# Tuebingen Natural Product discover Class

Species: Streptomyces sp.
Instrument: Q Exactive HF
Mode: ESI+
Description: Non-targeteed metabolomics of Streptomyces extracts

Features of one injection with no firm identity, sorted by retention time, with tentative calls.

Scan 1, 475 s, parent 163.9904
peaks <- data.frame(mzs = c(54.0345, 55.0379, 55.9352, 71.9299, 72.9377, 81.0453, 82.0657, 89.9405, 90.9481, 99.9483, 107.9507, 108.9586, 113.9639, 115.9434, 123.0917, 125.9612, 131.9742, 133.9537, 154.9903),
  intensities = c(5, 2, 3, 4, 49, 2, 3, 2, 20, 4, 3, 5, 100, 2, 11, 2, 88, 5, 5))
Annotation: Likely inorganic or metal-containing ion.

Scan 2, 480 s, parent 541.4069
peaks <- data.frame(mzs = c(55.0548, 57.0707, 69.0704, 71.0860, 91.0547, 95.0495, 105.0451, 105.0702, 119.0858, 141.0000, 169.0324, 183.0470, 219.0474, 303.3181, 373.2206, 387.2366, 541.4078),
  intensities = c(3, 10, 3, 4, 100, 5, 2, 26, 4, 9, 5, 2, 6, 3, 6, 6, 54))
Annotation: Formula candidates: C35H57O2S+, score 0.75. Assuming C35H57O2S+: fragments: 387.2366 C24H35O2S+, 373.2206 C23H33O2S+, 219.0474 C12H11O2S+, 169.0324 C8H9O2S+, 141.0000 C6H5O2S+, 119.0858 C9H11+, 105.0702 C8H9+, 95.0495 C6H7O+, 91.0547 C7H7+, 57.0707 C4H9+.

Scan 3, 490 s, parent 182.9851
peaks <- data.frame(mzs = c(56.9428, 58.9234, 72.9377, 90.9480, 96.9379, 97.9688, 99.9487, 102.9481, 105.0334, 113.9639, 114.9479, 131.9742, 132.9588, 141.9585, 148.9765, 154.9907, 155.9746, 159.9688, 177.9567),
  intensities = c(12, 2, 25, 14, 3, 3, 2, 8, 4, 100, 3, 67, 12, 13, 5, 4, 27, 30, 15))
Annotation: Likely inorganic or metal-containing ion.

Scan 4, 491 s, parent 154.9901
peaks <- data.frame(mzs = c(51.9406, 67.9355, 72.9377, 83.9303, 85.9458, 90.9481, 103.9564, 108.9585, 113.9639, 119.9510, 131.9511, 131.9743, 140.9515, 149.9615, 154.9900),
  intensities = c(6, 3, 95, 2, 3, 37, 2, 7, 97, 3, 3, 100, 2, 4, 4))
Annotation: Likely inorganic or metal-containing ion.

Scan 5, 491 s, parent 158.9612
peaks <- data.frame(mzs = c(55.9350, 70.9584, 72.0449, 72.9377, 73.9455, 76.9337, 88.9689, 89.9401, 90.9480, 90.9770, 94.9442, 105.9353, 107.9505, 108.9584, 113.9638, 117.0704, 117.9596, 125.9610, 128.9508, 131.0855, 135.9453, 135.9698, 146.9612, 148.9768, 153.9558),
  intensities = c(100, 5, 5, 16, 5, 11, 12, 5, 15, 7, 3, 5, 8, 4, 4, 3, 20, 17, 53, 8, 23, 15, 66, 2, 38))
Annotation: Likely inorganic or metal-containing ion.

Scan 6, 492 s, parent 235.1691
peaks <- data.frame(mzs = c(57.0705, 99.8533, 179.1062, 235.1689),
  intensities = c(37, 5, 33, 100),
  ann = c("C4H9+", NA, "C11H15O2+ (loss of C4H8)", "C15H23O2+ precursor"))
Annotation: [M+H]+ of C15H22O2; probably 3,5-Ditert-butyl-4-hydroxybenzaldehyde, CC(C)(C)c1cc(C=O)cc(C(C)(C)C)c1O or a near isomer.
Ranked candidates for C15H22O2 [M+H]+: 3,5-Ditert-butyl-4-hydroxybenzaldehyde, CC(C)(C)c1cc(C=O)cc(C(C)(C)C)c1O (48%); 3,5-Di-tert-butylsalicylaldehyde, CC(C)(C)c1cc(C=O)c(O)c(C(C)(C)C)c1 (12%); not listed (40%)

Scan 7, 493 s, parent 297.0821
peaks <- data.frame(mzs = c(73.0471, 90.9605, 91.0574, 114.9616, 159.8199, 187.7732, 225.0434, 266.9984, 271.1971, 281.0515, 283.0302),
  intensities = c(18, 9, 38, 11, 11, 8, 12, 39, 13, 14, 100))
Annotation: Reads as iron adduct ion (FeC10H25O4S+).

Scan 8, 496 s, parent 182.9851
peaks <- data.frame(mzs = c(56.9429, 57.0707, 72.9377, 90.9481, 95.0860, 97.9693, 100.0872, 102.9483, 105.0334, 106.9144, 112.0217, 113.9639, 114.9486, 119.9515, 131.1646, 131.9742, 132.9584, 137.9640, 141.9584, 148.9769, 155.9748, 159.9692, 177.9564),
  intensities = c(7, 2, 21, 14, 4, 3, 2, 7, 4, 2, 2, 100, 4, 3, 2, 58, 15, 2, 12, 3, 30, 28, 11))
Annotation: Likely inorganic or metal-containing ion.

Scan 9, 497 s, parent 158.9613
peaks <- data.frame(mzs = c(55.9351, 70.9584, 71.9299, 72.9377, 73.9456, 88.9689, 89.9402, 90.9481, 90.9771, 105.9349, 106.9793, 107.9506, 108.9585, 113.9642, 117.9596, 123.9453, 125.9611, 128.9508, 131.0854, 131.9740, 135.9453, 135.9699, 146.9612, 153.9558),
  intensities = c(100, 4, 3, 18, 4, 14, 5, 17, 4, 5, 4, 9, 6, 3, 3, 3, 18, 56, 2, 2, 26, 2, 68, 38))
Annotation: Likely inorganic or metal-containing ion.

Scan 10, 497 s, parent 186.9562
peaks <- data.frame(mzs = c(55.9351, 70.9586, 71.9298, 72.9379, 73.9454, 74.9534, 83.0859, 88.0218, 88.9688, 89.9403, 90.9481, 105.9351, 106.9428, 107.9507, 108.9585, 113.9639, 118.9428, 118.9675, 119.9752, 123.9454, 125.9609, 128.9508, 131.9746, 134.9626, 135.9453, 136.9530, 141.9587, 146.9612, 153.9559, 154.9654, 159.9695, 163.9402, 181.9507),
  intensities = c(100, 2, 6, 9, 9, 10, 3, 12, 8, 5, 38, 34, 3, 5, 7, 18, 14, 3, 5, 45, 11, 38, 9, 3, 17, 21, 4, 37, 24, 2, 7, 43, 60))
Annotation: Likely inorganic or metal-containing ion.

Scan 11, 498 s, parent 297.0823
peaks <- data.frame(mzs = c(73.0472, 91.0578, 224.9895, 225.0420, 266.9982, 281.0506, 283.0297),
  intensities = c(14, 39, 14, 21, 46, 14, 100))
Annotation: Reads as iron adduct ion (FeC10H25O4S+).

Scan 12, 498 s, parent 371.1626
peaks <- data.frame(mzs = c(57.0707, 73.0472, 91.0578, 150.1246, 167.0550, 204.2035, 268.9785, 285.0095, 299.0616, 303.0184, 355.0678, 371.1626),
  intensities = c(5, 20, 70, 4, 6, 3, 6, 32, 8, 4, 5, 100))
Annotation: Likely siloxane background ion.

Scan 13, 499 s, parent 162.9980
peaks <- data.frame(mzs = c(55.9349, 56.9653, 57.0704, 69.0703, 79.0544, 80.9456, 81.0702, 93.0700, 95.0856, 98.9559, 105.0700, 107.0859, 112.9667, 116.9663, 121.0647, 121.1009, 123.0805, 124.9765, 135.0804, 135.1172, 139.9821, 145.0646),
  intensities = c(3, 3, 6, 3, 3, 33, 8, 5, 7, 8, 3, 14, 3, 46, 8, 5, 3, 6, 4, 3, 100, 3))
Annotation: Likely inorganic or metal-containing ion.

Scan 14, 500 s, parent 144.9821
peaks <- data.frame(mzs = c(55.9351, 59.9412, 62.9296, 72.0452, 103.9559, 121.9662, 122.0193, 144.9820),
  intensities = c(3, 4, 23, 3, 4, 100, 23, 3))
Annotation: Likely inorganic or metal-containing ion.

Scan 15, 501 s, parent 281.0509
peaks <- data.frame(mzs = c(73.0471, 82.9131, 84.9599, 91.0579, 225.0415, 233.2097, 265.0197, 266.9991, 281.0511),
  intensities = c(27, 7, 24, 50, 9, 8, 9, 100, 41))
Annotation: Likely siloxane background ion.

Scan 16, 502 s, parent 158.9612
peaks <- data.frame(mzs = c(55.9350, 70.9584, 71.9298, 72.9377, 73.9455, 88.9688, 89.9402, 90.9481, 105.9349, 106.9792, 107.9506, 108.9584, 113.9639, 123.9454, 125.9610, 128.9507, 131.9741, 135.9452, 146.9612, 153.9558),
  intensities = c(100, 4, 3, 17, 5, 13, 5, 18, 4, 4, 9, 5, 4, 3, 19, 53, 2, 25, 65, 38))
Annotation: Likely inorganic or metal-containing ion.
